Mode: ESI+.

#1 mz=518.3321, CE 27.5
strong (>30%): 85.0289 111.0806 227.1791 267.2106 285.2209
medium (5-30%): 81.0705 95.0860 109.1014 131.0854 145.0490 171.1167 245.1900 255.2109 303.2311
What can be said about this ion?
Best ion formula, uncertain: C26H48NO9+. Class: Prenol lipids. Estimated probability 0.64.
Annotated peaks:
81.0705 = C6H9+
85.0289 = C4H5O2+
95.0860 = C7H11+
109.1014 = C8H13+
111.0806 = C7H11O+
131.0854 = C10H11+
145.0490 = C6H9O4+
171.1167 = C13H15+
227.1791 = C17H23+
245.1900 = C17H25O+
255.2109 = C19H27+
267.2106 = C20H27+

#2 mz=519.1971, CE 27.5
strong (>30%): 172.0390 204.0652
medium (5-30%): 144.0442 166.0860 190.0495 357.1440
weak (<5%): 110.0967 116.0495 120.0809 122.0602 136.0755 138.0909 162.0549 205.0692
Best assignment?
Formula candidates: C25H31N2O10+ 0.72. If C25H31N2O10+: main product ions: 357.1440 C19H21N2O5+, 204.0652 C11H10NO3+, 190.0495 C10H8NO3+, 172.0390 C10H6NO2+, 166.0860 C9H12NO2+, 162.0549 C9H8NO2+, 144.0442 C9H6NO+, 138.0909 C8H12NO+, 136.0755 C8H10NO+, 116.0495 C8H6N+.

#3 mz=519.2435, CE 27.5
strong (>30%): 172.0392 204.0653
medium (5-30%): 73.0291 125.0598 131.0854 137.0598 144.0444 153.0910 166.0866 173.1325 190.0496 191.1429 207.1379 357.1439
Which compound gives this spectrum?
Small ions: 173.1325 C13H17+, 131.0854 C10H11+, 125.0598 C7H9O2+, 73.0291 C3H5O2+.

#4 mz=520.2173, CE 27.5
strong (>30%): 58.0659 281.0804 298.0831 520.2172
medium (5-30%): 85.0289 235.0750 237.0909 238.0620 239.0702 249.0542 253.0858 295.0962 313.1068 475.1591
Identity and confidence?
Ion C26H34NO10+, likely [M+H]+ of C26H33NO10; structure open. Estimated probability 0.89.
Annotated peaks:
58.0659 = C3H8N+
85.0289 = C4H5O2+
235.0750 = C16H11O2+
237.0909 = C16H13O2+
238.0620 = C15H10O3+•
239.0702 = C15H11O3+
249.0542 = C16H9O3+
253.0858 = C16H13O3+
281.0804 = C17H13O4+
295.0962 = C18H15O4+
298.0831 = C17H14O5+•
313.1068 = C18H17O5+
475.1591 = C24H27O10+ (C2H7N lost)
520.2172 = C26H34NO10+ (precursor)

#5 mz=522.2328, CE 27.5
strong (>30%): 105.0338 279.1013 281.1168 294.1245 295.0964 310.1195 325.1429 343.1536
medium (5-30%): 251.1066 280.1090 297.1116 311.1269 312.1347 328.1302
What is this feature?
Formula candidates: C26H36NO10+ 0.84. If C26H36NO10+: peaks explained: 343.1536 C20H23O5+, 325.1429 C20H21O4+, 311.1269 C19H19O4+, 297.1116 C18H17O4+, 281.1168 C18H17O3+, 279.1013 C18H15O3+, 251.1066 C17H15O2+, 105.0338 C7H5O+.

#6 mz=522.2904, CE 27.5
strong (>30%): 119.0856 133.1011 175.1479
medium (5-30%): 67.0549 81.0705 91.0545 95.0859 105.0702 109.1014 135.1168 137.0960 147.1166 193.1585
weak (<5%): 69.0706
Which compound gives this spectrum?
Ion C24H44NO11+, likely [M+NH4]+ of C24H40O11; structure open. Estimated probability 0.75.
Annotated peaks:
67.0549 = C5H7+
69.0706 = C5H9+
81.0705 = C6H9+
91.0545 = C7H7+
95.0859 = C7H11+
105.0702 = C8H9+
109.1014 = C8H13+
119.0856 = C9H11+
133.1011 = C10H13+
135.1168 = C10H15+
137.0960 = C9H13O+
147.1166 = C11H15+
175.1479 = C13H19+
193.1585 = C13H21O+

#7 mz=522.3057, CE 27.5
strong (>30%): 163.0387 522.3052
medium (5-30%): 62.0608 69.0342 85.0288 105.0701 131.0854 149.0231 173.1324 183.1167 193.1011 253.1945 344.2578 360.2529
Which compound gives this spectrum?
Neutral losses: C6H10O5 to 360.2529. Formula candidates: C28H44NO8+ 0.83. If C28H44NO8+: peaks explained: 360.2529 C22H34NO3+, 344.2578 C22H34NO2+, 253.1945 C19H25+, 193.1011 C15H13+, 183.1167 C14H15+, 173.1324 C13H17+, 163.0387 C9H7O3+, 149.0231 C8H5O3+, 131.0854 C10H11+, 105.0701 C8H9+, 85.0288 C4H5O2+, 69.0342 C4H5O+.

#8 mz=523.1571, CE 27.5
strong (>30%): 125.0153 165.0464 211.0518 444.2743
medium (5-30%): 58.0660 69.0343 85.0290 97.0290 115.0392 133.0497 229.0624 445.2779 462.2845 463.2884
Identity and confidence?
Small ions: 133.0497 C5H9O4+, 115.0392 C5H7O3+, 97.0290 C5H5O2+, 85.0290 C4H5O2+, 69.0343 C4H5O+.

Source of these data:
Species named by the depositors: Aconitum carmichaelii
Acquired on: Q Exactive
Data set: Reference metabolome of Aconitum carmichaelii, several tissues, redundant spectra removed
